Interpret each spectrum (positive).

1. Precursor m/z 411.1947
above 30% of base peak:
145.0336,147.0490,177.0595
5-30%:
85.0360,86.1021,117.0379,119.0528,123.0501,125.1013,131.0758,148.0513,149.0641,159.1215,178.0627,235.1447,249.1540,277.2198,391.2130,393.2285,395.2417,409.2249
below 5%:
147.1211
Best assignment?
Ion formula probably C23H27N2O5+. A better scan would help confirm this. Retention time: 258 s.

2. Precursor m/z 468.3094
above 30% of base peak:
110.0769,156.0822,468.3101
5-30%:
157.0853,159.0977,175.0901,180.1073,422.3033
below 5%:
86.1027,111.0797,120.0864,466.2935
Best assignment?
Likely formula C24H41N3O6 ([M+H]+, ion C24H42N3O6+). A better scan would help confirm this. Estimated probability 0.73. Retention time: 259 s.
Peak formulas, by exact mass: 156.0822 = C11H10N+ | 422.3033 = C23H40N3O4+ loss of CH2O2 | 468.3101 = precursor

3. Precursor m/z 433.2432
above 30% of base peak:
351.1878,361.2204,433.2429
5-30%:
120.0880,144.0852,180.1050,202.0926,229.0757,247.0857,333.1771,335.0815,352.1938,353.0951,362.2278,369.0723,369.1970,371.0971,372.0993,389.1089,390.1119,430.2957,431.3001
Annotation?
Ion formula probably C19H38NaO9+. A better scan would help confirm this. Retention time: 261 s.

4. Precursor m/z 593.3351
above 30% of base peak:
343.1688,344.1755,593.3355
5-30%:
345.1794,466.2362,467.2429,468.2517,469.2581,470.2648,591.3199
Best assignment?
Likely formula C33H44N4O6 ([M+H]+, ion C33H45N4O6+). Likely class: Tetrapyrroles and derivatives. Estimated probability 0.88. Retention time: 264 s.
Ranked candidates for C33H44N4O6 [M+H]+: CCC1=C(C)C(=O)NC1CC1=NC(=Cc2[nH]c(CC3NC(=O)C(CC)C3C)c(C)c2CCC(=O)O)C(CCC(=O)O)=C1C (in silico) (0.12) | CCC=C(C)C(Cc1[nH]c(C=C2N=C(CC3NC(=O)C(C)=C3CC)C(C)=C2CCC(=O)O)c(CCC(=O)O)c1C)NC=O (0.04) | other (0.84)
Peak formulas, by exact mass: 467.2429 = C28H35O6+ | 469.2581 = C28H37O6+ | 470.2648 = C26H36N3O5+ | 593.3355 = precursor

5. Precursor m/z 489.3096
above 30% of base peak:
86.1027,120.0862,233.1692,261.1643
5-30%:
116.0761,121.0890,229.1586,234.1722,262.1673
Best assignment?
Composition C26H41N4O5+; not identified further. Much of the strong signal is not assigned to this ion. Retention time: 265 s.

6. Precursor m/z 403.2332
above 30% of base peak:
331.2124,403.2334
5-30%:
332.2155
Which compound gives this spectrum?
Likely formula C18H36O8 ([M+Na]+, ion C18H36NaO8+). Estimated probability 0.85. Retention time: 265 s.
Ranked candidates for C18H36O8 [M+Na]+: CC(O)COC(C)COC(C)COC(C)COC(C)COCCC(=O)O (0.30) | CCC(C)COCCOCCOCCOCCOCCOCCC(=O)O (0.12) | CC(O)COC(C)COC(C)COC(C)COC(C)COC(C)C(=O)O (in silico) (0.03) | other (0.55)

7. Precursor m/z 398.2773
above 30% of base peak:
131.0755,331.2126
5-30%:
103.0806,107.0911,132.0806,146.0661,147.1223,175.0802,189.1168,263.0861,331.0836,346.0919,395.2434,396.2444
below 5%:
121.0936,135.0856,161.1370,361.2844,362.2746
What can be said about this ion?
Ion formula probably C18H40NO8+. This ion alone may not settle the call. Retention time: 266 s.

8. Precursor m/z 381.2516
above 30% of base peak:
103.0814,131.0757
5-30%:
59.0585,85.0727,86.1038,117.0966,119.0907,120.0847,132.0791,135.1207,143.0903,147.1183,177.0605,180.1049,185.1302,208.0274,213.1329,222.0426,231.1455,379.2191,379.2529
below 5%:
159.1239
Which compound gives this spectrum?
Ion formula probably C18H37O8+. This ion alone may not settle the call. Much of the strong signal is not assigned to this ion. Retention time: 268 s.

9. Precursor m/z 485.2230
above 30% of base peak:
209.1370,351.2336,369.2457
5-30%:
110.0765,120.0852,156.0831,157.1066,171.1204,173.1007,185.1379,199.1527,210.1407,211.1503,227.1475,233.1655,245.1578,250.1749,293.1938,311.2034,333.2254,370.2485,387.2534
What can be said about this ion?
Ion formula probably C24H37O8S+. Likely class: Steroids and steroid derivatives. Estimated probability 0.87. Retention time: 271 s.
Peak formulas, by exact mass: 157.1066 = C9H17S+ | 171.1204 = C10H19S+ | 173.1007 = C9H17OS+ | 185.1379 = C11H21S+ | 199.1527 = C12H23S+ | 209.1370 = C13H21S+ | 211.1503 = C16H19+ | 227.1475 = C13H23OS+ | 245.1578 = C13H25O2S+ | 333.2254 = C21H33OS+ | 369.2457 = C21H37O3S+ | 387.2534 = C24H35O4+ loss of H2O4S

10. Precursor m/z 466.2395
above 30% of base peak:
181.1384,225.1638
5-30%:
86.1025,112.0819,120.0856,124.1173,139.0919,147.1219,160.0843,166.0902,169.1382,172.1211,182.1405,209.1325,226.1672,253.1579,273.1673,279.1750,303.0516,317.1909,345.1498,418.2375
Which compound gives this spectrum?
Likely formula C23H35N3O5S ([M+H]+, ion C23H36N3O5S+). Estimated probability 0.87. Retention time: 275 s.
Peak formulas, by exact mass: 120.0856 = C5H14NS+ | 147.1219 = C8H19S+ | 166.0902 = C6H16NO2S+ | 225.1638 = C17H21+ | 418.2375 = C22H32N3O5+ loss of CH4S

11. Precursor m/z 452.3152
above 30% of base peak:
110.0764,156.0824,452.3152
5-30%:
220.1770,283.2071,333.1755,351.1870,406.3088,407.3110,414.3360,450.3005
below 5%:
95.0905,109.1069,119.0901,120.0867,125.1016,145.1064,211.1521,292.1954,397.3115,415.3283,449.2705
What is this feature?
Ion formula probably C24H42N3O5+. A better scan would help confirm this. Retention time: 277 s.

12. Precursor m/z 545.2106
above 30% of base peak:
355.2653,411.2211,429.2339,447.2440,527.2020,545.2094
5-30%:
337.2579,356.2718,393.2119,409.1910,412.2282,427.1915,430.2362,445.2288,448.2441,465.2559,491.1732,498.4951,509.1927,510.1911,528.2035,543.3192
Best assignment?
Losses from the precursor: H2O to 527.2020, 2 H2O to 509.1927, SO3 to 465.2559. No confident formula. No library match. Retention time: 286 s.

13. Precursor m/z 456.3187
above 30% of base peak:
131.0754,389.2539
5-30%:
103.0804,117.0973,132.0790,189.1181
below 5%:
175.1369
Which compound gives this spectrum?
Ion formula probably C21H46NO9+. This ion alone may not settle the call. Much of the strong signal is not assigned to this ion. Retention time: 288 s.

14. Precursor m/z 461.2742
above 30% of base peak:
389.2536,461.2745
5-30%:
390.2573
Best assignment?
Likely formula C21H42O9 ([M+Na]+, ion C21H42NaO9+). Estimated probability 0.78. Retention time: 290 s.
Ranked candidates for C21H42O9 [M+Na]+: CC(O)COC(C)COC(C)COC(C)COC(C)COC(C)COCCC(=O)O (0.24) | CC(O)COC(C)COC(C)COC(C)COC(C)COC(C)COC(C)C(=O)O (in silico) (0.11) | other (0.65)

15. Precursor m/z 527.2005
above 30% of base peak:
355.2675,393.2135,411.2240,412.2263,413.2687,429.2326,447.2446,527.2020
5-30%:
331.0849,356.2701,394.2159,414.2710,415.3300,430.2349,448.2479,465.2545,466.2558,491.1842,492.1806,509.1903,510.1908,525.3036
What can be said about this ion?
Losses from the precursor: H2O to 509.1903, SO3 to 447.2446. Tentative formulas, best first: C25H37O8P2+, score 0.28. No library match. Retention time: 291 s.

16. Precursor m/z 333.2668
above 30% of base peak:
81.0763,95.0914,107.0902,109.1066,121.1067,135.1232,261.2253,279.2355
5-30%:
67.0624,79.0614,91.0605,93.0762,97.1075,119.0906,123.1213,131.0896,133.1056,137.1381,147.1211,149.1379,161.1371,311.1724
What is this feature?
Likely formula C18H36O5 ([M+H]+, ion C18H37O5+). Much of the strong signal is not assigned to this ion. Retention time: 291 s.

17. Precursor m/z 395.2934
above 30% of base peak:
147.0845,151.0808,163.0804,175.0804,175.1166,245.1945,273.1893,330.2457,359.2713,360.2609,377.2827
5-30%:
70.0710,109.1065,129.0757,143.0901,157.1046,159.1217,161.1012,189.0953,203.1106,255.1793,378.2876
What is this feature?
Ion formula probably C22H39N2O4+. A better scan would help confirm this. Much of the strong signal is not assigned to this ion. Retention time: 297 s.

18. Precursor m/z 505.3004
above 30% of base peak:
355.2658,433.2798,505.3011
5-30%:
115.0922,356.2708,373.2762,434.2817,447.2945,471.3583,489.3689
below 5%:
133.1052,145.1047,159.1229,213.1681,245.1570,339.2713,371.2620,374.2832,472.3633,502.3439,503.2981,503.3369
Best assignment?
Tentative formulas, best first: C29H45O5S+, score 0.08. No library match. Retention time: 297 s.

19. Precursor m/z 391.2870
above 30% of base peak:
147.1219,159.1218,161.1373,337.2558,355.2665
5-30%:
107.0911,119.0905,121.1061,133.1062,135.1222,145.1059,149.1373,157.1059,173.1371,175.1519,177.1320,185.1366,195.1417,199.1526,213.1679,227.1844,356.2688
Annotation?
Ion formula probably C24H39O4+. A better scan would help confirm this. Much of the strong signal is not assigned to this ion. Retention time: 302 s.

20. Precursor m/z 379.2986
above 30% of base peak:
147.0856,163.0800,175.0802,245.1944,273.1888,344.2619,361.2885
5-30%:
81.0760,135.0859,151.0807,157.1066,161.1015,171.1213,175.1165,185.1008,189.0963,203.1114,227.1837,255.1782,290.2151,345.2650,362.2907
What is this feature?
Ion formula probably C22H39N2O3+. A better scan would help confirm this. Much of the strong signal is not assigned to this ion. Retention time: 303 s.

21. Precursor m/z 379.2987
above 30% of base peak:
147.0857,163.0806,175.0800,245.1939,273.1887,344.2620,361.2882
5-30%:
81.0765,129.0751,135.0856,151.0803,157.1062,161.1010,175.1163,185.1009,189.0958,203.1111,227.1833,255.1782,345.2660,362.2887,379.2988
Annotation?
Ion formula probably C22H39N2O3+. Much of the strong signal is not assigned to this ion. Retention time: 304 s.

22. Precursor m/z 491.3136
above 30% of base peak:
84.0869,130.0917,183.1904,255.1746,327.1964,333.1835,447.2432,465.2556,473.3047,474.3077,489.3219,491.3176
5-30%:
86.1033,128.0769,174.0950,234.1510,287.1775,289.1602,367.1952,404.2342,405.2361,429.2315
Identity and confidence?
Composition C27H43N2O6+; not identified further. A better scan would help confirm this. Retention time: 308 s.

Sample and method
Organism: Mus musculus
Mass spectrometer: impact
Method: LC-MS C18 positive ESI, maXis Impact
Latitude and longitude as deposited: 32.84 N, 117.26 W
Health: Chagas disease (infected)
Time: day 17 post-infection
Material: feces
Treatment: Trypanosoma cruzi infection (CL+Luc)
Infection phase: post
Extract: 50% methanol
Keywords: Chagas, fecal, Trypanosoma cruzi
